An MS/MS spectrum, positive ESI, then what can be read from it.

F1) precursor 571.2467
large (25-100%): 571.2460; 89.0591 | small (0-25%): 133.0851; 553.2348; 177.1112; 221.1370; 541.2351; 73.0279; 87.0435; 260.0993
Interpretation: Ion formula probably C25H36N6NaO8+. The spectrum may be mixed. Elutes at 6.8 min. CE 35.
Peaks:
73.0279 C3H5O2+
87.0435 C4H7O2+
89.0591 C4H9O2+
133.0851 C6H13O3+
177.1112 C8H17O4+
260.0993 C11H15N3NaO3+
541.2351 C24H34N6NaO7+ (loss of CH2O)
553.2348 C25H34N6NaO7+ (loss of H2O)
571.2460 C25H36N6NaO8+ precursor

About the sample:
Organism: Homo sapiens
MS platform: Obitrap ID-X Tribrid
Method: HILIC, positive ESI, metabolomics
Material: tibial bone
Decomposition stage: Fresh
Time: 2-10 days (fresh, pre-placement)
Clinical group: deceased body donor
Dataset: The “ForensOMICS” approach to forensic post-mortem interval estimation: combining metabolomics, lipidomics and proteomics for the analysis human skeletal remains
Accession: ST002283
